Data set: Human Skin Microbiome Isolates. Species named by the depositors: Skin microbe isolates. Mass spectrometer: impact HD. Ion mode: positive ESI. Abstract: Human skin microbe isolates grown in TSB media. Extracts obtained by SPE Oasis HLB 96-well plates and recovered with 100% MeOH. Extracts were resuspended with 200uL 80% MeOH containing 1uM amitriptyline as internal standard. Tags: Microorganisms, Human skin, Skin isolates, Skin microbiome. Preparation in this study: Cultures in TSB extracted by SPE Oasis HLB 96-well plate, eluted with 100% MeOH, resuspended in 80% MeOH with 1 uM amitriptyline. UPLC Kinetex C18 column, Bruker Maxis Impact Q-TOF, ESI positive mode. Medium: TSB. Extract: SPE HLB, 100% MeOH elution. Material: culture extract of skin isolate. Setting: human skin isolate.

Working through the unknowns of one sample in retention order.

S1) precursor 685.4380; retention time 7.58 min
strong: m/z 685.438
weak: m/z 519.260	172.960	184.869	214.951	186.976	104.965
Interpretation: Ion formula probably C42H63NaO4P+. Another ion of the same compound would help confirm this.

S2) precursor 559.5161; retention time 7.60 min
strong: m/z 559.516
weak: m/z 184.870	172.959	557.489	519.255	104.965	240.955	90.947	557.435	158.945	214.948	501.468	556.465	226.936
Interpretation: Reads as inorganic or metal-containing ion.

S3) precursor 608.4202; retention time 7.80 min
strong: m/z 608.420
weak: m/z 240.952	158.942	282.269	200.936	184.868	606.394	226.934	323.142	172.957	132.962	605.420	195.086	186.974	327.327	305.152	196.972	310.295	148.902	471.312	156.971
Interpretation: Ion formula probably C31H64NO6P2+. This scan alone may not settle the call.

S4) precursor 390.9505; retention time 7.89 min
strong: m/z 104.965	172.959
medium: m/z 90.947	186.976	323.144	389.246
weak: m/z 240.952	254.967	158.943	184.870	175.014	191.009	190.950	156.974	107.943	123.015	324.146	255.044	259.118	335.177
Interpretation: Reads as inorganic or metal-containing ion.

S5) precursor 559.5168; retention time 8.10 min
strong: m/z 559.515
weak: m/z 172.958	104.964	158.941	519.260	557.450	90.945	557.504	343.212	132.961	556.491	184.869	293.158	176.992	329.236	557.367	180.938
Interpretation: Reads as inorganic or metal-containing ion.

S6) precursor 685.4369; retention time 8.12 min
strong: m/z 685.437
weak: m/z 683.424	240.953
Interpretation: The ion is C42H63NaO4P+. Another ion of the same compound would help confirm this.

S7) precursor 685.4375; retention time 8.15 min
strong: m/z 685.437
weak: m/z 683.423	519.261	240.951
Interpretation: The ion is C42H63NaO4P+. Another ion of the same compound would help confirm this.

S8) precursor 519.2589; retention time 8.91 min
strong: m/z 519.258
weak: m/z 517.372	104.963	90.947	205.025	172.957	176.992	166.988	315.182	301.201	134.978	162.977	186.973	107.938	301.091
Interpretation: Ion formula probably C27H34F3N4O3+. This scan alone may not settle the call.
